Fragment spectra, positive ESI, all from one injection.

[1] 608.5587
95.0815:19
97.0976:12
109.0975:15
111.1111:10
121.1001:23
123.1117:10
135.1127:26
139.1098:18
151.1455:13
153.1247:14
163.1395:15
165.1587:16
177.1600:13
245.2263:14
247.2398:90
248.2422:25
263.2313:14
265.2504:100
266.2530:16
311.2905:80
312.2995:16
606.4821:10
Ion formula C38H74NO4+; adduct and structure open. Some main peaks are unassigned, so the spectrum may be mixed. RT = 11.2 min

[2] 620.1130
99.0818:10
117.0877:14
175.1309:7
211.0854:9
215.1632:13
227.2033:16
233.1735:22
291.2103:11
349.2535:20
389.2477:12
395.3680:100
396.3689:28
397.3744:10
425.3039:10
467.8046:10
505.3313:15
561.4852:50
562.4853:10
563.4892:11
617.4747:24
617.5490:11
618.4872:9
No confident match or formula. RT = 11.1 min

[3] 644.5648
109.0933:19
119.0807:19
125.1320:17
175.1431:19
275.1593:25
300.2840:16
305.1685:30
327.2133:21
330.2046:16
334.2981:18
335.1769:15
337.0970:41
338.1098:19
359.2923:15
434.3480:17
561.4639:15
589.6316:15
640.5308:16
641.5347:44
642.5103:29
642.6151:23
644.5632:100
Low-mass fragments fit 125.1320 C9H17+, 119.0807 C4H11N2O2+. RT = 13.1 min

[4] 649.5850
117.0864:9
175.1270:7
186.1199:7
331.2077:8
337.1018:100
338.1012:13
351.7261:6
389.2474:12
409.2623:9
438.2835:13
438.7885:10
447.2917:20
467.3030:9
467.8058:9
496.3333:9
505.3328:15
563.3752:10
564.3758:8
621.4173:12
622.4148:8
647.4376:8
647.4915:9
Best ion formula, uncertain: C40H77N2O4+. This ion alone may not settle the call. RT = 11.5 min

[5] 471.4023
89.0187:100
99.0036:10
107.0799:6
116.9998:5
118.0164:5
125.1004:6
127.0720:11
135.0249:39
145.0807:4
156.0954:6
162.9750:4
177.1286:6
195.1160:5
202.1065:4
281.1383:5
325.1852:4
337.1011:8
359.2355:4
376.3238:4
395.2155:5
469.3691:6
Best ion formula, uncertain: C28H55O5+. This ion alone may not settle the call. Some main peaks are unassigned, so the spectrum may be mixed. RT = 11.2 min

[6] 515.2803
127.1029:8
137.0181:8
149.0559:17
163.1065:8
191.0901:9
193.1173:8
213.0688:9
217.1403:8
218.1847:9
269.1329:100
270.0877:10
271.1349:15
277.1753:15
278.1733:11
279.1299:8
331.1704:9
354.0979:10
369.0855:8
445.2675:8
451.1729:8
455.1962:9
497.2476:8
Low-mass fragments fit 163.1065 C6H15N2O3+. RT = 5.7 min

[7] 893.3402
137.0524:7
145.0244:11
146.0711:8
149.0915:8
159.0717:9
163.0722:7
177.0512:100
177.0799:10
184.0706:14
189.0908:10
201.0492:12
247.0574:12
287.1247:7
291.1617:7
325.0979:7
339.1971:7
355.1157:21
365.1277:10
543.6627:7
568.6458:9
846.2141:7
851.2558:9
Best ion formula, uncertain: C50H53O15+. This scan alone may not settle the call. Some main peaks are unassigned, so the spectrum may be mixed. RT = 5.8 min

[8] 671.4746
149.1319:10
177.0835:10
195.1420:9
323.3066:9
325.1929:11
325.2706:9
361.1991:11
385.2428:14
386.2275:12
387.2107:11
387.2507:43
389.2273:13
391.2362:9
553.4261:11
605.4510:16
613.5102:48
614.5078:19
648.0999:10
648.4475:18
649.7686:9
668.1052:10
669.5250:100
Low-mass fragments fit 149.1319 C11H17+. RT = 11.6 min

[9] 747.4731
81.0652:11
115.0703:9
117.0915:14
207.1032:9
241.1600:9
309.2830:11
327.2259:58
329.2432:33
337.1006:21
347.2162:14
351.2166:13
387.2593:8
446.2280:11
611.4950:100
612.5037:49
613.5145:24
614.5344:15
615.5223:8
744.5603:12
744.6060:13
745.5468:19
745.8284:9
Low-mass fragments fit 117.0915 C6H13O2+. RT = 11.8 min

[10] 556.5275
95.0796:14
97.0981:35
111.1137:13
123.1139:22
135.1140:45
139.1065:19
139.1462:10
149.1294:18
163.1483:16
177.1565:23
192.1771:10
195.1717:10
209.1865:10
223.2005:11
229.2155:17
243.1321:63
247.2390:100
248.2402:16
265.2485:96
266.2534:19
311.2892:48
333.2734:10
Ion C34H70NO4+, likely [M+NH4]+ of C34H66O4; structure open. Some main peaks are unassigned, so the spectrum may be mixed. RT = 11.6 min

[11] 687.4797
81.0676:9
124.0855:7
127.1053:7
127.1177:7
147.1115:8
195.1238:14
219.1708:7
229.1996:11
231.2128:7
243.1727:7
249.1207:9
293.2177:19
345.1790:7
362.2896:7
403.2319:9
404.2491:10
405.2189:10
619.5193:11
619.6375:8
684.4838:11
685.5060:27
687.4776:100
No annotation. RT = 10.5 min

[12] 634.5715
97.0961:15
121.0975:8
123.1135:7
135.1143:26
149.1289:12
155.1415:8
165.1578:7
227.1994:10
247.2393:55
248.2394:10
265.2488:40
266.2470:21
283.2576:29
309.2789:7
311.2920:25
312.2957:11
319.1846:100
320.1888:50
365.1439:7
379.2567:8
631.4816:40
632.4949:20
Best ion formula, uncertain: C40H76NO4+. This scan alone may not settle the call. Some main peaks are unassigned, so the spectrum may be mixed. RT = 11.9 min

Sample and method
Organism: Homo sapiens
Instrument: maXis
Study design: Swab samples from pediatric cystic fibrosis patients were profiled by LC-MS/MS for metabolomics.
Method: maXis LC-MS/MS
Clinical group: pediatric cystic fibrosis
Dataset: Pediatric CF samples
Repository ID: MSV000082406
